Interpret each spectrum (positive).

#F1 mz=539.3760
395.2557:100[C24H36NaO3+] 539.3726:56[C32H52NaO5+ (precursor)] 396.2590:27 311.2925:7 256.2654:6 536.2705:6 537.2833:5 397.2710:5 257.0442:4 283.2602:3
Interpretation: Likely formula C32H52O5 ([M+Na]+, ion C32H52NaO5+). Estimated probability 0.75. It comes off at 12.0 min.
Candidates for C32H52O5 [M+Na]+, with the chance of each: CCCCCCCC(=O)OC1CCC2(C)C(CCC3C2CC(=O)C2(C)C(C(C)CCC(=O)O)CCC32)C1 (in silico) 0.15; something else 0.85

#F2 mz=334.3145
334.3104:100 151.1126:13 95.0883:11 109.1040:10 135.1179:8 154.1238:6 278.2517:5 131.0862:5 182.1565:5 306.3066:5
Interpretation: Composition C22H40NO+; not identified further. A better scan would help confirm this. It comes off at 12.0 min.

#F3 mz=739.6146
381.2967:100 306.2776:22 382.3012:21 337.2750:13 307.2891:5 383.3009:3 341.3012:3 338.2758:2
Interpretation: Best ion formula, uncertain: C42H84NaO8+. A better scan would help confirm this. It comes off at 12.2 min.

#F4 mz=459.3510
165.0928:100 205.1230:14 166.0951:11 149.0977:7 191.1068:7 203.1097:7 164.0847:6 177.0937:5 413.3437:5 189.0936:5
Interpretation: Composition C29H47O4+; not identified further. A better scan would help confirm this. Some main peaks are unassigned, so the spectrum may be mixed. It comes off at 12.2 min.

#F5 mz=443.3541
165.0921:100[C10H13O2+] 177.0920:29[C11H13O2+] 205.1204:25 149.0971:23[C10H13O+] 189.0917:14[C12H13O2+] 191.1082:13[C12H15O2+] 189.1269:13 179.0711:13[C10H11O3+] 135.1147:13 151.0760:12[C9H11O2+]
Interpretation: Best ion formula, uncertain: C29H47O3+. A better scan would help confirm this. Estimated probability 0.89. It comes off at 12.2 min.

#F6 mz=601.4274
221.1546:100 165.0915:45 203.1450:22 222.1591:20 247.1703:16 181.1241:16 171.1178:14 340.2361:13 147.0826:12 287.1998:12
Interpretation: By mass alone: 171.1178 C13H15+. It comes off at 12.2 min.

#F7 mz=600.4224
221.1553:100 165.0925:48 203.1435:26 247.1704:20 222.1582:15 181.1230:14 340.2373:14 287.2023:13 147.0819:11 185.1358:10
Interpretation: By mass alone: 165.0925 C10H13O2+. It comes off at 12.2 min.

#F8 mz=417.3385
161.1340:100[C12H17+] 273.2229:69[C19H29O+] 151.0770:69[C9H11O2+] 255.2131:64 191.1080:18[C12H15O2+] 147.1206:16 274.2265:14 177.0932:12 256.2169:10 162.1359:10
Interpretation: Best ion formula, uncertain: C27H45O3+. A better scan would help confirm this. Estimated probability 0.59. It comes off at 12.3 min.
Candidates for C27H44O3 [M+H]+, with the chance of each: Tigogenin, CC1CCC2(OC1)OC1CC3C4CCC5CC(O)CCC5(C)C4CCC3(C)C1C2C 0.20; CC1CCC2(OC1)OC1CC3C4CCC5CCC(O)CC5(C)C4CCC3(C)C1C2C 0.09; CC1=C(CCC(C)CO)OC2CC3C4CCC5CC(O)CCC5(C)C4CCC3(C)C12 0.05; CC1CCC2(OC1)OC1CC3C4CCC5CCCCC5(C)C4CC(O)C3(C)C1C2C 0.04; CC1COC2(CC3C(CC4C5CCC6CC(O)CCC6(C)C5CCC34C)O2)C(C)C1 0.03; something else 0.59

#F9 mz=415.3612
151.0769:100[C9H11O2+] 191.1080:35[C12H15O2+] 161.1339:12[C12H17+] 205.1234:10[C13H17O2+] 273.2212:10[C19H29O+] 152.0804:9 177.0914:9[C11H13O2+] 255.2120:8[C19H27+] 123.0811:6[C8H11O+] 163.1122:4
Interpretation: Best ion formula, uncertain: C28H47O2+. Likely class: Prenol lipids. Estimated probability 0.87. It comes off at 12.3 min.
Candidates for C28H46O2 [M+H]+, with the chance of each: CC(C)=CCCC(C)CCCC(C)CCCC1(C)CCc2cc(O)c(C)c(C)c2O1 0.24; CC(C)=CCCC(C)CCCC(C)CCCC1(C)CCc2c(C)c(O)cc(C)c2O1 0.13; something else 0.63

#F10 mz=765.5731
357.2787:100[C24H37O2+] 355.2644:73[C24H35O2+] 356.2674:21 358.2831:21 309.2580:18[C23H33+] 373.2757:14[C24H37O3+] 337.2536:14[C24H33O+] 729.5463:14[C48H73O5+] 730.5455:9 339.2686:6[C24H35O+]
Interpretation: Best ion formula, uncertain: C48H77O7+. Estimated probability 0.51. It comes off at 12.3 min.
Candidates for C48H76O7 [M+H]+, with the chance of each: CC(CCC(=O)OC1CCC2(C)C(CCC3C2CC(O)C2(C)C(C(C)CCC(=O)O)CCC32)C1)C1CCC2C3CCC4CC(O)CCC4(C)C3CC(=O)C12C 0.15; something else 0.85

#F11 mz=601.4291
221.1543:100[C14H21O2+] 165.0925:51[C10H13O2+] 203.1445:29[C14H19O+] 222.1590:17 340.2404:16[C23H32O2+•] 145.1021:14[C11H13+] 440.2960:13[C28H40O4+•] 163.1136:12 157.1033:12 181.1235:12[C11H17O2+]
Interpretation: Best ion formula, uncertain: C40H57O4+. Estimated probability 0.79. It comes off at 12.6 min.

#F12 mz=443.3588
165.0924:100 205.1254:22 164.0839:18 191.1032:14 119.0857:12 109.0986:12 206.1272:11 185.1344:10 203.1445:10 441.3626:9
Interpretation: By mass alone: 165.0924 C10H13O2+, 119.0857 C9H11+. Candidate ion formulas, none certain: C26H51O3S+ 0.19. It comes off at 12.7 min.

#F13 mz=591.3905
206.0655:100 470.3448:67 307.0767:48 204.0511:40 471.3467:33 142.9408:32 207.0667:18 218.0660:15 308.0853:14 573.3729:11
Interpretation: Unassigned. It comes off at 12.7 min.

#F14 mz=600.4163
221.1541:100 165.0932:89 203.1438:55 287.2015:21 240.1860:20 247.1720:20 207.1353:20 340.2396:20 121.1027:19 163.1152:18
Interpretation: Not annotated. It comes off at 12.8 min.

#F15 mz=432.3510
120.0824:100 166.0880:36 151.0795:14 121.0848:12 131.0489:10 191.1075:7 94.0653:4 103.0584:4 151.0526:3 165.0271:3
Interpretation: Composition C27H46NO3+; not identified further. A better scan would help confirm this. Some main peaks are unassigned, so the spectrum may be mixed. It comes off at 12.9 min.

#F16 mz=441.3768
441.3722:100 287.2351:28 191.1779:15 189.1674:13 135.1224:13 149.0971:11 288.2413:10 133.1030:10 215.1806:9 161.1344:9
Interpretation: Composition C30H49O2+; not identified further. It comes off at 12.9 min.

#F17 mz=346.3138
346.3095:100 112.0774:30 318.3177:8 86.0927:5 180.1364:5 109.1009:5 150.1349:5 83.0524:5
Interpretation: Precursor loses CO to 318.3177. By mass alone: 109.1009 C8H13+. It comes off at 12.9 min.

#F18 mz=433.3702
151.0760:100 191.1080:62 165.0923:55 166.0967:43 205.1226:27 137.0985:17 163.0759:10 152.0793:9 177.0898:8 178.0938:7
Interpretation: Candidate ion formulas, none certain: C28H49O3+ 0.59. The first would be C28H48O3 as [M+H]+. If C28H49O3+: main product ions: 205.1226 C13H17O2+, 191.1080 C12H15O2+, 165.0923 C10H13O2+, 163.0759 C10H11O2+, 151.0760 C9H11O2+. It comes off at 13.0 min.

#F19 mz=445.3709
165.0926:100[C10H13O2+] 428.3647:21[C29H48O2+•] 164.0848:20[C10H12O2+•] 205.1225:19[C13H17O2+] 191.1091:12 203.1091:9 166.0955:9 177.0926:8[C11H13O2+] 149.0972:8[C10H13O+] 231.1390:6[C15H19O2+]
Interpretation: Composition C29H49O3+; not identified further. A better scan would help confirm this. Estimated probability 0.98. It comes off at 13.1 min.

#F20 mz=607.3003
607.2933:100[C36H39N4O5+ (precursor)] 547.2639:28[C35H35N2O4+] 548.2742:20 460.2179:6[C31H28N2O2+•] 459.2151:6[C27H29N3O4+•] 576.2678:5 123.0804:4[C8H11O+] 105.0676:4 239.1808:4[C18H23+] 144.0683:4[C9H8N2+•]
Interpretation: Best ion formula, uncertain: C36H39N4O5+. A better scan would help confirm this. Estimated probability 0.80. It comes off at 13.1 min.

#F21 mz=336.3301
336.3264:100[C22H42NO+ (precursor)] 280.2649:18[C18H34NO+] 98.0602:5[C5H8NO+] 95.0853:4[C7H11+] 140.1085:4[C8H14NO+] 281.2693:4 212.2366:3 119.0875:3 112.0764:2[C6H10NO+] 154.1238:2[C9H16NO+]
Interpretation: Tentatively the lipid FA 18:2 amide of isobutylamine (C22H41NO, [M+H]+). A better scan would help confirm this. Estimated probability 0.69. It comes off at 13.2 min.

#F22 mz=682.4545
203.1801:100[C15H23+] 189.1652:74[C14H21+] 405.3505:66 527.3881:60[C37H51O2+] 201.1642:44[C15H21+] 109.1022:43[C8H13+] 138.0556:33[C7H8NO2+] 187.1494:29[C14H19+] 423.3642:29[C30H47O+] 215.1805:27[C16H23+]
Interpretation: Tentatively 7-Epizucchini factor A, CC1(COC(=O)c2ccccc2)CCC2(C)CCC3(C)C4=C(CCC3(C)C2C1)C1(C)CCC(OC(=O)c2ccc(N)cc2)C(C)(C)C1CC4O or a related isomer (C44H59NO5, [M+H]+). Estimated probability 0.51. It comes off at 13.2 min.
Candidates for C44H59NO5 [M+H]+, with the chance of each: 7-Epizucchini factor A, CC1(COC(=O)c2ccccc2)CCC2(C)CCC3(C)C4=C(CCC3(C)C2C1)C1(C)CCC(OC(=O)c2ccc(N)cc2)C(C)(C)C1CC4O 0.30; something else 0.70

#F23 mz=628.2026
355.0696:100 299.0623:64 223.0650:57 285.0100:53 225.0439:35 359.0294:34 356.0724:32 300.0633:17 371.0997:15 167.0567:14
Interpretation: Likely siloxane background ion. Estimated probability 0.95. It comes off at 13.2 min.

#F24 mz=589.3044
301.1553:100[C17H21N2O3+] 302.1611:21 288.1471:21[C16H20N2O3+•] 299.1401:17[C17H19N2O3+] 303.1586:8 558.0185:6 300.1397:6[C21H18NO+] 289.1509:4 586.0437:4 193.1571:3
Interpretation: Tentatively CCC1=C(C)C(=O)NC1=Cc1[nH]c(Cc2[nH]c(CC3=NC(=O)C(C)=C3CC)c(CCC(=O)O)c2C)c(C)c1CCC(=O)O or a related isomer (C33H40N4O6, [M+H]+). Estimated probability 0.50. It comes off at 13.3 min.
Candidates for C33H40N4O6 [M+H]+, with the chance of each: CCC1=C(C)C(=Cc2[nH]c(Cc3[nH]c(C=C4NC(=O)C(CC)=C4C)c(C)c3CCC(=O)O)c(CCC(=O)O)c2C)NC1=O 0.25; CCC1=C(C)C(=Cc2[nH]c(Cc3[nH]c(C=C4NC(=O)C(C)=C4CC)c(C)c3CCC(=O)O)c(CCC(=O)O)c2C)NC1=O 0.20; CCC1=C(C)C(=O)N=C1Cc1[nH]c(Cc2[nH]c(CC3=NC(=O)C(C)=C3CC)c(C)c2CCC(=O)O)c(CCC(=O)O)c1C 0.06; CCC1=C(C)C(=O)NC1=Cc1[nH]c(Cc2[nH]c(CC3=NC(=O)C(C)=C3CC)c(CCC(=O)O)c2C)c(C)c1CCC(=O)O 0.04; something else 0.45

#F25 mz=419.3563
177.0921:100[C11H13O2+] 137.0610:36[C8H9O2+] 150.0688:17[C9H10O2+•] 191.1069:12[C12H15O2+] 163.0773:11 178.0975:11 151.0746:10 175.0782:9 138.0667:7 121.0677:7
Interpretation: Likely formula C27H46O3 ([M+H]+, ion C27H47O3+). Estimated probability 0.89. It comes off at 13.3 min.
Candidates for C27H46O3 [M+H]+, with the chance of each: Cc1cc(O)cc2c1OC(C)(CCCC(C)CCCC(C)CCCC(C)CO)CC2 0.11; something else 0.89

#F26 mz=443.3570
165.0920:100[C10H13O2+] 203.1114:23 191.1067:20[C12H15O2+] 177.0916:17[C11H13O2+] 231.1405:16 205.1240:16[C13H17O2+] 203.1475:14 189.0976:11 175.1112:11 137.0984:10
Interpretation: Best ion formula, uncertain: C29H47O3+. Estimated probability 0.79. It comes off at 13.4 min.

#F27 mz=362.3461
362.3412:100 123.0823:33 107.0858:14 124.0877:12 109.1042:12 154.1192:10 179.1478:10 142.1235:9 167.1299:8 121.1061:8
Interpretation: Best ion formula, uncertain: C24H44NO+. A better scan would help confirm this. It comes off at 13.4 min.

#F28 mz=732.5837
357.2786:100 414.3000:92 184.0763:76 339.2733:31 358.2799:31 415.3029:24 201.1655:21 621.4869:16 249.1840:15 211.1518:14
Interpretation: No confident match or formula. It comes off at 13.4 min.

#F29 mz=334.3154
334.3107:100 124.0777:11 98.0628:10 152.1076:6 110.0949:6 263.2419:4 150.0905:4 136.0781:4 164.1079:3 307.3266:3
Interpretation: Unknown. It comes off at 13.5 min.

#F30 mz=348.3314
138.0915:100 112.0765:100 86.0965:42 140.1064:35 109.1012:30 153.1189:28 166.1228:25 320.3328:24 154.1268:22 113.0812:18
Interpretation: By mass alone: 112.0765 C6H10NO+, 109.1012 C8H13+, 86.0965 C5H12N+. Possible markers: 86.0965 (leucine or isoleucine immonium). It comes off at 13.5 min.

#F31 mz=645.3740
282.2797:100[C18H36NO+] 283.2836:16 318.0547:14[C16H13ClNO4+] 286.0264:14[C15H9ClNO3+] 288.0201:9 364.0886:6 346.0837:6 366.0898:4 319.0566:3 135.1199:3
Interpretation: Likely formula C36H53ClN2O6 ([M+H]+, ion C36H54ClN2O6+). Estimated probability 0.79. It comes off at 13.6 min.
Candidates for C36H53ClN2O6 [M+H]+, with the chance of each: CCCCCCCCCCCCCCCC(=O)NCCOCc1nc(C)c(C(=O)OC)c(-c2ccccc2Cl)c1C(=O)OCC (in silico) 0.23; something else 0.77

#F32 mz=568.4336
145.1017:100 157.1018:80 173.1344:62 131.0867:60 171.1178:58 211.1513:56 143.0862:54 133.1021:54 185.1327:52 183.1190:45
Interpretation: By mass alone: 171.1178 C13H15+, 157.1018 C12H13+, 145.1017 C11H13+, 143.0862 C11H11+, 133.1021 C10H13+, 131.0867 C10H11+. It comes off at 13.6 min.

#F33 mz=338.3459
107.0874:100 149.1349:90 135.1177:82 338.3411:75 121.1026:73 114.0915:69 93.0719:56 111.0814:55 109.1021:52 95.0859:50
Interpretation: By mass alone: 135.1177 C10H15+, 111.0814 C7H11O+, 109.1021 C8H13+, 95.0859 C7H11+. It comes off at 13.7 min.

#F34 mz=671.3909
308.2962:100[C20H38NO+] 286.0290:18 318.0524:13[C19H10O5+•] 309.2964:12 364.0980:10 346.0789:7 288.0278:5[C11H11ClNO6+] 308.2365:4 319.0579:3 287.0334:3
Interpretation: Best ion formula, uncertain: C38H56ClN2O6+. Estimated probability 0.57. It comes off at 13.8 min.
Candidates for C38H55ClN2O6 [M+H]+, with the chance of each: CCCCCCCCC=CCCCCCCCC(=O)NCCOCc1nc(C)c(C(=O)OC)c(-c2ccccc2Cl)c1C(=O)OCC (in silico) 0.21; something else 0.79

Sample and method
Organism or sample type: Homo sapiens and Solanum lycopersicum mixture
Instrument: maXis
Study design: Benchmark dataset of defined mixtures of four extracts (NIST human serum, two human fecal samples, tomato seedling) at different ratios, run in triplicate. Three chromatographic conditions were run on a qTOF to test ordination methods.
This injection: material: mixture of human serum (NIST SRM 1950), human fecal extracts and tomato seedling extract; extract: 70/30 methanol/water, SPE Oasis HLB; serum percent: 25
Study: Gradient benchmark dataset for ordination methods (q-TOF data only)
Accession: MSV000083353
